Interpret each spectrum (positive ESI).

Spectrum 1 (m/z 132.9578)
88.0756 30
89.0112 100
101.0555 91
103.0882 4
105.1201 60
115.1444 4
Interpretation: Reads as inorganic or metal-containing ion. A better scan would help confirm this. Confidence 0.50. tR 10.1 min.

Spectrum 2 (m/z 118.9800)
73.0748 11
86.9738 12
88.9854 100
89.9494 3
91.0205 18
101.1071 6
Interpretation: Reads as inorganic or metal-containing ion. A better scan would help confirm this. Confidence 0.78. tR 10.1 min.

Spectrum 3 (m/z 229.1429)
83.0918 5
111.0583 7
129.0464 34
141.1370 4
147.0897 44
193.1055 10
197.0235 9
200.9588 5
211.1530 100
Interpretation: Ion formula probably C12H21O4+. A better scan would help confirm this. Much of the strong signal is not assigned to this ion. tR 10.1 min.

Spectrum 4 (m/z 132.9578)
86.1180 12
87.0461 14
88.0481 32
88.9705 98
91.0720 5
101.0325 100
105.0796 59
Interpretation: Reads as inorganic or metal-containing ion. A better scan would help confirm this. Confidence 0.71. tR 10.1 min.

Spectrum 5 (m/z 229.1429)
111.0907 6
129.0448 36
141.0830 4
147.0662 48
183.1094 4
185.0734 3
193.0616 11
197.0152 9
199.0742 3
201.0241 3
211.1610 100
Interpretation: Ion formula probably C12H21O4+. A better scan would help confirm this. Much of the strong signal is not assigned to this ion. tR 10.1 min.

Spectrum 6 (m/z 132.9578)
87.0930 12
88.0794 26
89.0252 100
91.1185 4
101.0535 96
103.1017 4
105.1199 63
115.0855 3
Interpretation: Reads as inorganic or metal-containing ion. A better scan would help confirm this. Confidence 0.63. tR 10.1 min.

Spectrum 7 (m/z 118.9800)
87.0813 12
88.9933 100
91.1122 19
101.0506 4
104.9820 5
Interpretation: Reads as inorganic or metal-containing ion. A better scan would help confirm this. Confidence 0.78. tR 10.1 min.

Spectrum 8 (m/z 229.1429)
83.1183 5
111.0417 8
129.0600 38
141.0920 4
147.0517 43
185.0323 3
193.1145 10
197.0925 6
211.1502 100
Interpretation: Ion formula probably C12H21O4+. A better scan would help confirm this. Much of the strong signal is not assigned to this ion. tR 10.1 min.

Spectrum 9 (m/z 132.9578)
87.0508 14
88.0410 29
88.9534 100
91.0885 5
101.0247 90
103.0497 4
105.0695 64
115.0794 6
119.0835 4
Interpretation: Reads as inorganic or metal-containing ion. A better scan would help confirm this. Confidence 0.72. tR 10.1 min.

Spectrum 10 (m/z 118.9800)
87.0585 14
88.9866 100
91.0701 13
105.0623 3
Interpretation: Reads as inorganic or metal-containing ion. A better scan would help confirm this. Confidence 0.78. tR 10.2 min.

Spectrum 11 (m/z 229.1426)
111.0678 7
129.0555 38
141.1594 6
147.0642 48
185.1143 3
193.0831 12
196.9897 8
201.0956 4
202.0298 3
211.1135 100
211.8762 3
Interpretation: Ion formula probably C12H21O4+. A better scan would help confirm this. Much of the strong signal is not assigned to this ion. tR 10.2 min.

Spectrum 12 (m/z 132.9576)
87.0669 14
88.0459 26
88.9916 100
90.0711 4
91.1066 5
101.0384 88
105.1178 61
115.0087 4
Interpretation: Reads as inorganic or metal-containing ion. A better scan would help confirm this. Confidence 0.71. tR 10.2 min.

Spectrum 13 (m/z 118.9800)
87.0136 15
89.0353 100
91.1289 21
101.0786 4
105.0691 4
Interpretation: Reads as inorganic or metal-containing ion. A better scan would help confirm this. Confidence 0.78. tR 10.2 min.

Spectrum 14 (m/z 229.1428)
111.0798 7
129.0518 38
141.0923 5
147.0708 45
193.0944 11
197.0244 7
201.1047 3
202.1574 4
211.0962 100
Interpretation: Ion formula probably C12H21O4+. A better scan would help confirm this. Much of the strong signal is not assigned to this ion. tR 10.2 min.

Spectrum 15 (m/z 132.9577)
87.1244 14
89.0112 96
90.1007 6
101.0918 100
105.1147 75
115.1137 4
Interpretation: Reads as inorganic or metal-containing ion. A better scan would help confirm this. Confidence 0.67. tR 10.2 min.

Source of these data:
Sample origin: Homo sapiens
Mass spectrometer: LTQ Orbitrap Velos (Thermo Scientific)
Study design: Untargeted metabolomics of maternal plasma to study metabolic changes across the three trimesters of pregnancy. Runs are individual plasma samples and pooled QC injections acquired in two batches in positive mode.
Material: maternal plasma
Dataset: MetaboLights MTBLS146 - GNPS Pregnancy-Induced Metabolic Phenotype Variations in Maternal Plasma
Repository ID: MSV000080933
